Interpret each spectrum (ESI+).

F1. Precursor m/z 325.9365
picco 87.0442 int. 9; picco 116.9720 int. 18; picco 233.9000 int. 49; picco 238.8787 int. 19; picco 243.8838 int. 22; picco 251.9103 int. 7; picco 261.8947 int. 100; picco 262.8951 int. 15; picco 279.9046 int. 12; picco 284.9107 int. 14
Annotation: Reads as inorganic or metal-containing ion. Retention time: 5.9 min.

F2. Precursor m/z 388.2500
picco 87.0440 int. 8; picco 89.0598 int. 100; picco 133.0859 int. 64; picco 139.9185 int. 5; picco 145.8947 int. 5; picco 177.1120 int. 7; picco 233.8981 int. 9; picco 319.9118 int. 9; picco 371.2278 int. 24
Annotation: By mass alone: 89.0598 C4H9O2+, 87.0440 C4H7O2+. Possible markers: 89.0598 (polyethylene glycol unit). Formula: undetermined. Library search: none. Retention time: 6.2 min.

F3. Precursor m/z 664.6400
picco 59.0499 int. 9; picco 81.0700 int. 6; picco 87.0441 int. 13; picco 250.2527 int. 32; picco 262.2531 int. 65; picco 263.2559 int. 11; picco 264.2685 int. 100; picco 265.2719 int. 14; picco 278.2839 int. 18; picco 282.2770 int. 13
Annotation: Ranked ion formulas (unconfirmed): C46H82NO+, score 0.77. Under C46H82NO+: peaks explained: 278.2839 C19H36N+, 264.2685 C18H34N+, 262.2531 C18H32N+, 250.2527 C17H32N+, 81.0700 C6H9+, 59.0499 C3H7O+. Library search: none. Retention time: 6.1 min.

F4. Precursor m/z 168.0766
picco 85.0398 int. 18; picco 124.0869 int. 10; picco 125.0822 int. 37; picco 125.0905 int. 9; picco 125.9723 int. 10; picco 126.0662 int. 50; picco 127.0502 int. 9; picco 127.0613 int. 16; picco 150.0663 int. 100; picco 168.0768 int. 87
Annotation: C7H10N3O2+; most likely C7H9N3O2 as [M+H]+. No structure assigned. Retention time: 6.0 min.
Peak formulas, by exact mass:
168.0768 C7H10N3O2+ (precursor)
150.0663 C7H8N3O+ (loss of H2O)
127.0502 C5H7N2O2+ (loss of C2H3N)
126.0662 C5H8N3O+ (loss of C2H2O)
124.0869 C6H10N3+ (loss of CO2)
85.0398 C3H5N2O+ (loss of C4H5NO)

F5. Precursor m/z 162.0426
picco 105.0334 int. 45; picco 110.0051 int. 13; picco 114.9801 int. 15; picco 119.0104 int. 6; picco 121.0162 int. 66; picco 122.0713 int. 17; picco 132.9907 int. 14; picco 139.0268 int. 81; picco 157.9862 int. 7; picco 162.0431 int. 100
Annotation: Probably not a sample metabolite as such: calcium adduct ion, CaC2H10N4O2+. Retention time: 6.2 min.

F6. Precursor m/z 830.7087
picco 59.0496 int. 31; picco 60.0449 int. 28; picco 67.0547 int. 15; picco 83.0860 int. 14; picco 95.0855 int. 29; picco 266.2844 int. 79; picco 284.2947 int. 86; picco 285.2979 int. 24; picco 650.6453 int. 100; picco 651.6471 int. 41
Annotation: A weak lead: HexCer 42:0;O3, C48H95NO9, [M+H]+. Retention time: 5.9 min.
Peak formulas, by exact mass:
650.6453 C42H84NO3+ (loss of C6H12O6)
284.2947 C18H38NO+
266.2844 C18H36N+
95.0855 C7H11+
83.0860 C6H11+
67.0547 C5H7+
60.0449 C2H6NO+
59.0496 C3H7O+

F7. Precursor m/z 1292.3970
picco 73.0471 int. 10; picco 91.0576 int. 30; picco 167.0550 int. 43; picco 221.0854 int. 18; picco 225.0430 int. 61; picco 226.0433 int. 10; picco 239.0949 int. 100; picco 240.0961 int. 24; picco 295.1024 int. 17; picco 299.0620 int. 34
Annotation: Reads as siloxane background ion. Retention time: 6.0 min.

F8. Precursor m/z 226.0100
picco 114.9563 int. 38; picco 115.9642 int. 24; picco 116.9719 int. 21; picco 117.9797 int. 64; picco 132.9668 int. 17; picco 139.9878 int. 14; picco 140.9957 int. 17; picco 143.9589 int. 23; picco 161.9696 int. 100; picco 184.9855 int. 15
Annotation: Reads as inorganic or metal-containing ion. Retention time: 6.0 min.

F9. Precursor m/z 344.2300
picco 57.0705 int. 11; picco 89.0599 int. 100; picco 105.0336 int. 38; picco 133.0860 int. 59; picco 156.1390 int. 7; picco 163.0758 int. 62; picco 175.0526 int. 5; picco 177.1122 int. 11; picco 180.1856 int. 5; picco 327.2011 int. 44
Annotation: [M+NH4]+ of C14H30O8, probably heptaethylene glycol, OCCOCCOCCOCCOCCOCCOCCO. Class: Organooxygen compounds. Retention time: 6.3 min.
Peak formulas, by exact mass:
327.2011 C14H31O8+ (loss of NH3)
177.1122 C8H17O4+ (*CCOCCOCCOCCO)
163.0758 C10H11O2+ (loss of C4H23NO6)
156.1390 C9H18NO+ (loss of C5H16O7)
133.0860 C6H13O3+ (*CCOCCOCCO)
105.0336 C7H5O+
89.0599 C4H9O2+ (*CCOCCO)
57.0705 C4H9+
Possible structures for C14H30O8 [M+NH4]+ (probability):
heptaethylene glycol, OCCOCCOCCOCCOCCOCCOCCO (87%)
not listed (13%)

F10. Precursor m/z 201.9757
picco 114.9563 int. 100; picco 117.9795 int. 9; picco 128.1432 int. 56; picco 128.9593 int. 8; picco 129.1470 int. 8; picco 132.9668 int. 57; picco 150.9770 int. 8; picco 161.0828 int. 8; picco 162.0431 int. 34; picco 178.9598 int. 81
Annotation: Reads as inorganic or metal-containing ion. Retention time: 5.9 min.

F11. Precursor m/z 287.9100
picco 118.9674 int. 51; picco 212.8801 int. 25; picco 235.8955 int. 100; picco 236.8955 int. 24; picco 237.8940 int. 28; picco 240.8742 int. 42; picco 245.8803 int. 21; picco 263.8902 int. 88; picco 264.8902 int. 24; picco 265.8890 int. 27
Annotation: Reads as inorganic or metal-containing ion. Retention time: 6.3 min.

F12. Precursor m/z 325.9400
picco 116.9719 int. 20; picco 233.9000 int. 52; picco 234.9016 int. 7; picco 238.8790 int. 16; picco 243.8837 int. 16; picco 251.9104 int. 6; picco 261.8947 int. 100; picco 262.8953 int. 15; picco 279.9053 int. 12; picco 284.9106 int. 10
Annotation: Reads as inorganic or metal-containing ion. Retention time: 6.0 min.

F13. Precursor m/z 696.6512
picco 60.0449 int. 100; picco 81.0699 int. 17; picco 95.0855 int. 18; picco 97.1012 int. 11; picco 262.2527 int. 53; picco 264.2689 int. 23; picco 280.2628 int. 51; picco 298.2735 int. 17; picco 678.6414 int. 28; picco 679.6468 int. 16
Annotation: Ion formula probably C43H86NO5+. Retention time: 6.1 min.
Peak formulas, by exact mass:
678.6414 C43H84NO4+ (loss of H2O)
298.2735 C18H36NO2+
280.2628 C18H34NO+
264.2689 C18H34N+
262.2527 C18H32N+
97.1012 C7H13+
95.0855 C7H11+
81.0699 C6H9+
60.0449 C2H6NO+

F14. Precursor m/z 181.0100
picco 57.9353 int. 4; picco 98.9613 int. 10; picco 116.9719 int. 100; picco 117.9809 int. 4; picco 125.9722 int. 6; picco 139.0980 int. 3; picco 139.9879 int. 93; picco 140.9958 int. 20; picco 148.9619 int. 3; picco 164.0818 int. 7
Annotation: Reads as inorganic or metal-containing ion. A better scan would help confirm this. Retention time: 6.0 min.

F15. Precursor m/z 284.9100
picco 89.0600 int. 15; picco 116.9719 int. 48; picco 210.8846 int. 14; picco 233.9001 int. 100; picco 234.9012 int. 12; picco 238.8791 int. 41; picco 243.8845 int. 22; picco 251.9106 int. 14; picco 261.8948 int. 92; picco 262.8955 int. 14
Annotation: Reads as inorganic or metal-containing ion. Retention time: 6.3 min.

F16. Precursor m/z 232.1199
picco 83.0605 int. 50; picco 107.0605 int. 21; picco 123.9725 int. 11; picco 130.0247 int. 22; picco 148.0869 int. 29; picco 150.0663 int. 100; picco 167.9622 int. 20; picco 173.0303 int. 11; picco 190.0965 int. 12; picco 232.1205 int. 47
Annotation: C11H14N5O+; most likely C11H13N5O as [M+H]+. No structure assigned. Retention time: 6.2 min.
Peak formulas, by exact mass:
232.1205 C11H14N5O+ (precursor)
190.0965 C10H12N3O+ (loss of CH2N2)
150.0663 C7H8N3O+ (loss of C4H6N2)
148.0869 C8H10N3+ (loss of C3H4N2O)
107.0605 C6H7N2+ (loss of C5H7N3O)
83.0605 C4H7N2+ (loss of C7H7N3O)

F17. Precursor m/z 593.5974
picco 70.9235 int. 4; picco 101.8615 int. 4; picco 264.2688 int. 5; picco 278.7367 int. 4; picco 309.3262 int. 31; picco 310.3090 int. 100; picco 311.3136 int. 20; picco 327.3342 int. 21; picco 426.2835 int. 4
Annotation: Likely CCCCCCCCCCCCCCCCCC(=O)NCCNC(=O)CCCCCCCCCCCCCCCCC or a close isomer (C38H76N2O2, [M+H]+). Class: Fatty Acyls. Retention time: 6.0 min.
Peak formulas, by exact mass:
310.3090 C20H40NO+
309.3262 C20H41N2+
264.2688 C18H34N+
Possible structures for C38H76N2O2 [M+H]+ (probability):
CCCCCCCCCCCCCCCCCC(=O)NCCNC(=O)CCCCCCCCCCCCCCCCC (75%)
not listed (25%)

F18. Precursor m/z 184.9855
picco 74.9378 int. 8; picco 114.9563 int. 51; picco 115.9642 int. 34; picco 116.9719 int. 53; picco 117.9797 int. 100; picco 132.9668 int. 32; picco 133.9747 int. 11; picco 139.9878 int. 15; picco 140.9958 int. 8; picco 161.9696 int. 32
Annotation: Reads as inorganic or metal-containing ion. Retention time: 6.3 min.

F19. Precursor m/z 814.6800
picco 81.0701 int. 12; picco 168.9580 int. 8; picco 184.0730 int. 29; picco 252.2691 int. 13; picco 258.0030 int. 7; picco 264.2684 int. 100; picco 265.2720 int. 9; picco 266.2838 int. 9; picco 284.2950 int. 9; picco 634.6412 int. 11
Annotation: A weak lead: HexCer 41:1;O3, C47H91NO9, [M+H]+. Retention time: 6.1 min.
Peak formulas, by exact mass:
634.6412 C46H82+•
284.2950 C18H38NO+
266.2838 C18H36N+
264.2684 C18H34N+
252.2691 C17H34N+
184.0730 C9H12O4+•
81.0701 C6H9+

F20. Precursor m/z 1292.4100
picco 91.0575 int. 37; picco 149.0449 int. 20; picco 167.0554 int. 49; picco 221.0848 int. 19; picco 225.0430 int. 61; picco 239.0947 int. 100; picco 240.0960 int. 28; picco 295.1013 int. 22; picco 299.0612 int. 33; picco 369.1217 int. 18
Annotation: Reads as siloxane background ion. Retention time: 6.2 min.

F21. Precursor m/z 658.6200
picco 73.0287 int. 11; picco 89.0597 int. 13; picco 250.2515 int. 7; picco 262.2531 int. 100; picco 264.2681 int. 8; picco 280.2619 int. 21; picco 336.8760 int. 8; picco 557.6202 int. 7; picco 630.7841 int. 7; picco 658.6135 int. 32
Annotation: By mass alone: 89.0597 C4H9O2+, 73.0287 C3H5O2+. Formula: undetermined. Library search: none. Retention time: 6.1 min.

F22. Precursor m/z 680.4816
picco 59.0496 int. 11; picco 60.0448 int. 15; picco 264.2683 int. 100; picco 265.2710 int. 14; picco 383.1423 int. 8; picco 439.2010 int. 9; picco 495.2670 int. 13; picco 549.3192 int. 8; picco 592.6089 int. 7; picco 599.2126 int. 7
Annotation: By mass alone: 60.0448 C2H6NO+, 59.0496 C3H7O+. Ranked ion formulas (unconfirmed): C42H67NO4P+, score 0.14. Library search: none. Retention time: 6.1 min.

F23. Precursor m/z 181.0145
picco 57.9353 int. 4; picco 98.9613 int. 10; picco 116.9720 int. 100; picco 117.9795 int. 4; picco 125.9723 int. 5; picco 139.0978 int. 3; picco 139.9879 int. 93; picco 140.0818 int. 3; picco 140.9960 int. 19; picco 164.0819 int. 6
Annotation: Reads as inorganic or metal-containing ion. Retention time: 6.2 min.

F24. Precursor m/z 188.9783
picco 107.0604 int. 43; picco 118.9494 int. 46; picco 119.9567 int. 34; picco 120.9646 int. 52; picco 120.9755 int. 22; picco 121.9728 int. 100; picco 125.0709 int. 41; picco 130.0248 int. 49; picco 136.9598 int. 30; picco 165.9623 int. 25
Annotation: Reads as inorganic or metal-containing ion. A better scan would help confirm this. Retention time: 6.1 min.

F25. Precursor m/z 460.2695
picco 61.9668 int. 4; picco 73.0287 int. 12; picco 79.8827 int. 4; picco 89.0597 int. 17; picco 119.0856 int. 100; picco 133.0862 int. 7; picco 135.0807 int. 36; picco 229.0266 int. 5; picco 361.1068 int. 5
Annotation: By mass alone: 119.0856 C9H11+, 89.0597 C4H9O2+, 73.0287 C3H5O2+. Possible markers: 89.0597 (polyethylene glycol unit). Ranked ion formulas (unconfirmed): C26H38NO6+, score 0.50. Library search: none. Retention time: 6.0 min.

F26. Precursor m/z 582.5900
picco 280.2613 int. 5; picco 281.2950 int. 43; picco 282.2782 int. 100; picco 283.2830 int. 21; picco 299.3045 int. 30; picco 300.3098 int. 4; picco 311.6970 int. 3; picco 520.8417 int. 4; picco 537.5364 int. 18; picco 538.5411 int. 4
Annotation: C36H76N3O2+; most likely C36H72N2O2 as [M+NH4]+. No structure assigned. Retention time: 6.1 min.
Peak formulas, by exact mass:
537.5364 C34H69N2O2+ (loss of C2H7N)
299.3045 C18H39N2O+
282.2782 C18H36NO+
281.2950 C18H37N2+
Possible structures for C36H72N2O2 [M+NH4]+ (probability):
N-[2-(hexadecanoylamino)ethyl]octadecanamide, CCCCCCCCCCCCCCCCCC(=O)NCCNC(=O)CCCCCCCCCCCCCCC (62%)
not listed (38%)

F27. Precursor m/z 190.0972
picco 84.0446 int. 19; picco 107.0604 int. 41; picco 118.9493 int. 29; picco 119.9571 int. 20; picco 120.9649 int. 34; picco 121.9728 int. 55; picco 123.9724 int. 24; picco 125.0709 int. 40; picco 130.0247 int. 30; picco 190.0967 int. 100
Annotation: C10H12N3O+; most likely C10H11N3O as [M+H]+. No structure assigned. Much of the strong signal is not assigned to this ion. Retention time: 6.0 min.

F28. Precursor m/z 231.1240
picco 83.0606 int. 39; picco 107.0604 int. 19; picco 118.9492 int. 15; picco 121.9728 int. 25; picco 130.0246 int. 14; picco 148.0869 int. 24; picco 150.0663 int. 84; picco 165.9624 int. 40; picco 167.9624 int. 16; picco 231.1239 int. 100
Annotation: C12H15N4O+; most likely C12H14N4O as [M+H]+. No structure assigned. A better scan would help confirm this. Retention time: 5.9 min.
Peak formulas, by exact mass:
231.1239 C12H15N4O+ (precursor)
150.0663 C7H8N3O+ (loss of C5H7N)
148.0869 C8H10N3+ (loss of C4H5NO)
107.0604 C6H7N2+ (loss of C6H8N2O)
83.0606 C4H7N2+ (loss of C8H8N2O)

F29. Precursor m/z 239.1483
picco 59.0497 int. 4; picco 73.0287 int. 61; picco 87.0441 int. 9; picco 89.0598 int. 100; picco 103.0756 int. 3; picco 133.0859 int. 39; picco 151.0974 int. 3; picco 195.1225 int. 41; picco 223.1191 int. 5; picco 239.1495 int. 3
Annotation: [M+H]+ of C10H22O6, probably pentaethylene glycol, OCCOCCOCCOCCOCCO. Class: Organooxygen compounds. Retention time: 6.1 min.
Peak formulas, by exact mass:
239.1495 C10H23O6+ (precursor)
223.1191 C9H19O6+ (loss of CH4)
195.1225 C8H19O5+ (loss of C2H4O)
133.0859 C6H13O3+ (*CCOCCOCCO)
89.0598 C4H9O2+ (*CCOCCO)
87.0441 C4H7O2+ (loss of C6H16O4)
73.0287 C3H5O2+ (loss of C7H18O4)
Possible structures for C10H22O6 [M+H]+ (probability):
pentaethylene glycol, OCCOCCOCCOCCOCCO (88%)
not listed (12%)

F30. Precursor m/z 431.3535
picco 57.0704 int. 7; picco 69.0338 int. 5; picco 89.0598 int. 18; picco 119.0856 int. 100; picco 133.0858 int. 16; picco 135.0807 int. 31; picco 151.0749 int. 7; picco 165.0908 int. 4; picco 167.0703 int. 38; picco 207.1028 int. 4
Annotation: C28H47O3+; most likely C28H46O3 as [M+H]+. No structure assigned. Retention time: 6.2 min.
Peak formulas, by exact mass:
207.1028 C12H15O3+
167.0703 C9H11O3+
151.0749 C9H11O2+
135.0807 C9H11O+
119.0856 C9H11+
69.0338 C4H5O+
57.0704 C4H9+
Possible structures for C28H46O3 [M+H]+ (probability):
CC(=CCC1=C(O)C(C)=C(C)C(=O)C1=O)CCCC(C)CCCC(C)CCCC(C)C (14%)
COC1=CC(=O)C(C)=C(CC=C(C)CCCC(C)CCCC(C)CCCC(C)C)C1=O (in silico) (6%)
COC1=C(CC=C(C)CCCC(C)CCCC(C)CCCC(C)C)C(=O)C(C)=CC1=O (4%)
not listed (76%)

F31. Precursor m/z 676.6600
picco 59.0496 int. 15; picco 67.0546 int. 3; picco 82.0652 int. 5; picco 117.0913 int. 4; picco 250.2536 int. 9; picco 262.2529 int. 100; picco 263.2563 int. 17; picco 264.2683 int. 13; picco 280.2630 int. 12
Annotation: A weak lead: Cer 44:2;O2, C44H85NO3, [M+H]+. Retention time: 6.2 min.
Peak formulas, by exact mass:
280.2630 C18H34NO+
264.2683 C18H34N+
262.2529 C18H32N+
250.2536 C17H32N+
82.0652 C5H8N+
59.0496 C3H7O+

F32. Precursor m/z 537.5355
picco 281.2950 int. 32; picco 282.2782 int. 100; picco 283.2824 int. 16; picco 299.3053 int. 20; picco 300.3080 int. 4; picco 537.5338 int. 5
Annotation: [M+H]+ of C34H68N2O2; a weak lead is N-[2-(hexadecanoylamino)ethyl]hexadecanamide, CCCCCCCCCCCCCCCC(=O)NCCNC(=O)CCCCCCCCCCCCCCC or something close to it. Class: Fatty Acyls. Retention time: 6.2 min.
Peak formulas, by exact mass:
537.5338 C34H69N2O2+ (precursor)
299.3053 C18H39N2O+
282.2782 C18H36NO+
281.2950 C18H37N2+
Possible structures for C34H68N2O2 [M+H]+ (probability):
N-[2-(hexadecanoylamino)ethyl]hexadecanamide, CCCCCCCCCCCCCCCC(=O)NCCNC(=O)CCCCCCCCCCCCCCC (68%)
not listed (32%)

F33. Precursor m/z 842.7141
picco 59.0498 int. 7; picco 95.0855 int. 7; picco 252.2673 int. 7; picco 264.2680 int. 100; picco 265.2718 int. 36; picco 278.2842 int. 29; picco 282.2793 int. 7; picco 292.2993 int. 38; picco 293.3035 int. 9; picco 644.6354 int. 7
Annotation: Likely the lipid HexCer 43:1;O3 (C49H95NO9, [M+H]+). A better scan would help confirm this. Retention time: 5.8 min.
Peak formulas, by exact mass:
644.6354 C43H82NO2+ (loss of C6H14O7)
292.2993 C20H38N+
282.2793 C18H36NO+
278.2842 C19H36N+
264.2680 C18H34N+
252.2673 C17H34N+
95.0855 C7H11+
59.0498 C3H7O+

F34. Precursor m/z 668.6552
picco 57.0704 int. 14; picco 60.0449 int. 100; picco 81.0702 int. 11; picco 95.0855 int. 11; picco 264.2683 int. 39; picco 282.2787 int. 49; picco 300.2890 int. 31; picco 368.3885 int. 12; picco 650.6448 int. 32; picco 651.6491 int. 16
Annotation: Likely the lipid Cer 42:0;O3 (C42H85NO4, [M+H]+). Retention time: 5.9 min.
Peak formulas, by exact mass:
650.6448 C42H84NO3+ (loss of H2O)
368.3885 C24H50NO+
300.2890 C18H38NO2+
282.2787 C18H36NO+
264.2683 C18H34N+
95.0855 C7H11+
81.0702 C6H9+
60.0449 C2H6NO+
57.0704 C4H9+

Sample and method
Acquired on: Q Exactive
Study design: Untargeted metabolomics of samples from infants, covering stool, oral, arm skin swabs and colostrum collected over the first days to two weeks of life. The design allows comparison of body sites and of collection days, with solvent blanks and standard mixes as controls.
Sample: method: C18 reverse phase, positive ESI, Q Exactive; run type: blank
Tags: SEED, untargeted metabolomics, fecal
